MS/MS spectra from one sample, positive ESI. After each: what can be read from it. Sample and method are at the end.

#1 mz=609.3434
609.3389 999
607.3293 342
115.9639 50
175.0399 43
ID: Best ion formula, uncertain: C34H50NaO8+. A better scan would help confirm this. Retention 11.1 min.

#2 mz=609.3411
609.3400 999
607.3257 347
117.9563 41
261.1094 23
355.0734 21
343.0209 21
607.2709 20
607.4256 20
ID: Likely siloxane background ion. A better scan would help confirm this. Estimated probability 0.91. Retention 10.9 min.

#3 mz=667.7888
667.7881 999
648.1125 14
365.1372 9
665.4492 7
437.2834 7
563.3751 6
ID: Likely inorganic or metal-containing ion. A better scan would help confirm this. Estimated probability 0.63. Retention 11.0 min.

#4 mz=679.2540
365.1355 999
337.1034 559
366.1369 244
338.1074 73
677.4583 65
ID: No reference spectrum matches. Tentative formulas, best first: C40H39O10+ 0.11. Retention 11.1 min.

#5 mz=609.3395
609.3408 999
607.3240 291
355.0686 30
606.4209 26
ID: Best ion formula, uncertain: C34H50NaO8+. A better scan would help confirm this. Retention 11.1 min.

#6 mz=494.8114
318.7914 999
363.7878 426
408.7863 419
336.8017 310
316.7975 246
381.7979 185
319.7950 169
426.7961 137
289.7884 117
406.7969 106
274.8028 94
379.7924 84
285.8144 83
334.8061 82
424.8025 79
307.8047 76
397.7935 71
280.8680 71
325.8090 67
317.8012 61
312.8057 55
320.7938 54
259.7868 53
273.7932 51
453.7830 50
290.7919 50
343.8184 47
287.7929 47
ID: Likely inorganic or metal-containing ion. Estimated probability 0.80. Retention 10.7 min.

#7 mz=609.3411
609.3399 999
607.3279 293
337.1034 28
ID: Best ion formula, uncertain: C34H50NaO8+. A better scan would help confirm this. Retention 11.1 min.

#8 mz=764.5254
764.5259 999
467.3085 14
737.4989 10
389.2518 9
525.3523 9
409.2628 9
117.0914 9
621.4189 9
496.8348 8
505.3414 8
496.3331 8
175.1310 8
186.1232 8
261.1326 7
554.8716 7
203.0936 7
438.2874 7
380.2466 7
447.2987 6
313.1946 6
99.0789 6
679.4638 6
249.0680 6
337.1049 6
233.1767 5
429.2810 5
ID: Best ion formula, uncertain: C43H75NO8P+. A better scan would help confirm this. Estimated probability 0.70. Retention 10.8 min.
Assigned peaks: 99.0789 = C6H11O+; 117.0914 = C6H13O2+; 175.1310 = C9H19O3+; 313.1946 = C24H25+; 447.2987 = C27H44O3P+; 505.3414 = C30H50O4P+; 679.4638 = C39H68O7P+ (loss of C4H7NO); 737.4989 = C42H74O8P+ (loss of HCN); 764.5259 = precursor

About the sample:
Sample origin: Homo sapiens
Instrument: maXis
Study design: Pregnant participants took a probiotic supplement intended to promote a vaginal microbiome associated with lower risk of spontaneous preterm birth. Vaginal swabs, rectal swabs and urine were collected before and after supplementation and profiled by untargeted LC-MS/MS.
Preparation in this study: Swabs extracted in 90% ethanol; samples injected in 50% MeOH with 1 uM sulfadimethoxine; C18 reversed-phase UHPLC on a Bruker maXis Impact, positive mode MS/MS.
Material: rectal swab
Treatment: before probiotic supplement
Clinical group: pregnant
Method: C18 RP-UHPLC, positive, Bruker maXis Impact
Study: Seed - Probiotic Supplement During Pregnancy
Tags: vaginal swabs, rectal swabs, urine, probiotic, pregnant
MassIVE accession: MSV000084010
